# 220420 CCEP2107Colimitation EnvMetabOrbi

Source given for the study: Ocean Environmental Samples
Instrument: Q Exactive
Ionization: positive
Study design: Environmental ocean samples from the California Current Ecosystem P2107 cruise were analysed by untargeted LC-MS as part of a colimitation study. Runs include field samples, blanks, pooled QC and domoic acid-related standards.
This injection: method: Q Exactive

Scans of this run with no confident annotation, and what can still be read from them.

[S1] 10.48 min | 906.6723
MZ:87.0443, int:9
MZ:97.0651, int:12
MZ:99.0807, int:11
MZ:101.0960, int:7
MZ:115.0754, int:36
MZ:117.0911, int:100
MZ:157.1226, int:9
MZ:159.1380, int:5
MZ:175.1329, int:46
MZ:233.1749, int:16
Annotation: [M+NH4]+ of C45H92O16, probably CC(O)COC(C)COC(C)COC(C)COC(C)COC(C)COC(C)COC(C)COC(C)COC(C)COC(C)COC(C)COC(C)COC(C)COC(C)CO. Likely class: Organooxygen compounds. Estimated probability 0.77.
Peaks: 87.0443: C4H7O2+; 97.0651: C6H9O+; 99.0807: C6H11O+; 101.0960: C6H13O+; 115.0754: C6H11O2+; 117.0911: C6H13O2+; 157.1226: C9H17O2+; 159.1380: C9H19O2+; 175.1329: C9H19O3+; 233.1749: C12H25O4+
Ranked candidates for C45H92O16 [M+NH4]+: CC(O)COC(C)COC(C)COC(C)COC(C)COC(C)COC(C)COC(C)COC(C)COC(C)COC(C)COC(C)COC(C)COC(C)COC(C)CO 0.77; other 0.23

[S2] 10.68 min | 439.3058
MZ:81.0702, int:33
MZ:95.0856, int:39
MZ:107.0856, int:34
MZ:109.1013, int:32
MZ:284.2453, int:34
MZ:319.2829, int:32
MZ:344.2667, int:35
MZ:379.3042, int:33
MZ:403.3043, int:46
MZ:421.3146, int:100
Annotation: C25H43O6+; most likely C25H42O6 as [M+H]+. No structure assigned.

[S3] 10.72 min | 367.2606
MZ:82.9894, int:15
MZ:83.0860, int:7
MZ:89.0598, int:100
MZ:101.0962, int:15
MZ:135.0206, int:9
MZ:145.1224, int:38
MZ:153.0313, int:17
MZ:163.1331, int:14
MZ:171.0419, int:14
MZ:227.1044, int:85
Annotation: Small ions: 163.1331 C8H19O3+, 145.1224 C8H17O2+, 101.0962 C6H13O+, 89.0598 C4H9O2+, 83.0860 C6H11+. Often a marker: 89.0598 (polyethylene glycol unit); isomers are possible. Candidate ion formulas, none certain: C18H40O5P+ (score 0.13, explains 100%).

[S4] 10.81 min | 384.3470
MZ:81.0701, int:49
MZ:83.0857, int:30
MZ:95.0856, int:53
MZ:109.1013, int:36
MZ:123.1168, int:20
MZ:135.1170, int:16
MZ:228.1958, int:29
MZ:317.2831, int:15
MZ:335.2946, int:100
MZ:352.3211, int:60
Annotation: C23H46NO3+; most likely C23H45NO3 as [M+H]+. No structure assigned. Estimated probability 0.74.
Peaks: 81.0701: C6H9+; 83.0857: C6H11+; 95.0856: C7H11+; 109.1013: C8H13+; 123.1168: C9H15+; 135.1170: C10H15+; 228.1958: C13H26NO2+; 335.2946: C22H39O2+; 352.3211: C22H42NO2+

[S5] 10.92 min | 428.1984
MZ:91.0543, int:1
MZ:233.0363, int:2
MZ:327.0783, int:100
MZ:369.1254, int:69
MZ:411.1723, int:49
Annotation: C24H31NO4P+; most likely C24H27O4P as [M+NH4]+. No structure assigned. Likely class: Organic phosphoric acids and derivatives. Estimated probability 0.94.
Peaks: 327.0783: C18H16O4P+; 369.1254: C21H22O4P+; 411.1723: C24H28O4P+
Ranked candidates for C24H27O4P [M+NH4]+: Bis(2-isopropylphenyl) phenyl phosphate, CC(C)c1ccccc1OP(=O)(Oc1ccccc1)Oc1ccccc1C(C)C 0.21; phenyl bis(4-propan-2-ylphenyl) phosphate, CC(C)c1ccc(OP(=O)(Oc2ccccc2)Oc2ccc(C(C)C)cc2)cc1 0.05; other 0.74

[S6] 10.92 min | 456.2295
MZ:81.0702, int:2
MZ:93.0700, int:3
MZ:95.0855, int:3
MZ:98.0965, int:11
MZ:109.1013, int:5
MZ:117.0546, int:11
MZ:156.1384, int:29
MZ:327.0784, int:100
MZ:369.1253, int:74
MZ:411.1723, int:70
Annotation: Mass differences fit C2H7N to 411.1723. Small ions: 156.1384 C9H18NO+, 117.0546 C5H9O3+, 109.1013 C8H13+, 98.0965 C6H12N+. Candidate ion formulas, none certain: C25H31FN3O4+ (score 0.37, explains 96%).

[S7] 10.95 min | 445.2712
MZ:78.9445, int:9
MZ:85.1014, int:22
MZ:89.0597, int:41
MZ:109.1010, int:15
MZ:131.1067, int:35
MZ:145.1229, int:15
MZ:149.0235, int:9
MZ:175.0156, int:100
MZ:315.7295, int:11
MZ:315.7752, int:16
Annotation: Candidate ion formulas, none certain: C23H42O6P+ (score 0.70, explains 65%); C25H42KO4+ (score 0.15, explains 65%); C28H38NaO3+ (score 0.11, explains 65%). The first would be C23H41O6P as [M+H]+. Assuming C23H42O6P+: peaks explained: 175.0156 C6H8O4P+, 149.0235 C8H5O3+, 145.1229 C8H17O2+, 131.1067 C7H15O2+, 109.1010 C8H13+, 85.1014 C6H13+.

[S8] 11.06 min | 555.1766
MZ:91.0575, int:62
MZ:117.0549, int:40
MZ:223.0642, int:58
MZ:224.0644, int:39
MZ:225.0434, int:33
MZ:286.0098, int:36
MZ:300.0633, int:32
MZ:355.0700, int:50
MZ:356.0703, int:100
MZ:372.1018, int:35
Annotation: Small ions: 117.0549 C5H9O3+.
